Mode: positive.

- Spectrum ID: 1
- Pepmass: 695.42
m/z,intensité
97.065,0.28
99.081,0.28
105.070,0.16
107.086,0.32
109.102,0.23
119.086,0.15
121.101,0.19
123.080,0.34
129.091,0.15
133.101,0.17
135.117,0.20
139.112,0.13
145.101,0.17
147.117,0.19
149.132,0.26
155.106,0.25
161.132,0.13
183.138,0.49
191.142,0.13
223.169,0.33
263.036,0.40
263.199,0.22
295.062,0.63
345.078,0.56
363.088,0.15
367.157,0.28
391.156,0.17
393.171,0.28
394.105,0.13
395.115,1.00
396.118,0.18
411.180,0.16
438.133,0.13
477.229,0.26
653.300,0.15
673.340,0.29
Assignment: Fragments with one fitting formula: 149.132 C11H17+, 139.112 C9H15O+, 135.117 C10H15+, 133.101 C10H13+, 121.101 C9H13+, 119.086 C9H11+, 109.102 C8H13+, 107.086 C8H11+, 105.070 C8H9+, 99.081 C6H11O+, 97.065 C6H9O+. Elutes at 24.6 min.

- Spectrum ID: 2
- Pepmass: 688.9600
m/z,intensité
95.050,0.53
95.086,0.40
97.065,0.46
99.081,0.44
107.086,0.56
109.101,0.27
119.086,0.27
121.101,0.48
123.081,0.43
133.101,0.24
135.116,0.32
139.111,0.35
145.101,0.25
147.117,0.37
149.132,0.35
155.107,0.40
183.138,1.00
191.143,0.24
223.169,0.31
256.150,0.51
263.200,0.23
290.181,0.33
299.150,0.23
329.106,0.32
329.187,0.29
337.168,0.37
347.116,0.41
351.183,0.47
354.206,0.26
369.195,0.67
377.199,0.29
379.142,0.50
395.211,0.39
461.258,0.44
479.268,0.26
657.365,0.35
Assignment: Fragments with one fitting formula: 147.117 C11H15+, 133.101 C10H13+, 123.081 C8H11O+, 121.101 C9H13+, 119.086 C9H11+, 109.101 C8H13+, 107.086 C8H11+, 99.081 C6H11O+, 97.065 C6H9O+, 95.086 C7H11+, 95.050 C6H7O+. Elutes at 24.6 min.

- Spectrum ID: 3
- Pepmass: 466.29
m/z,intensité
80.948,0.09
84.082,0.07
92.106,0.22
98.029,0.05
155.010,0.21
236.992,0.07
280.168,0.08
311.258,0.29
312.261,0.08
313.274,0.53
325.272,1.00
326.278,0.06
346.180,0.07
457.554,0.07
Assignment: Fragments with one fitting formula: 84.082 C5H10N+. Elutes at 24.7 min.

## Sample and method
Organism or sample type: Theonella swinhoei
Instrument: Q Exactive
Preparation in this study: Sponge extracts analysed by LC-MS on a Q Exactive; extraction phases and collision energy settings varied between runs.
Title: Theonella swinhoei (white chemotype)
Repository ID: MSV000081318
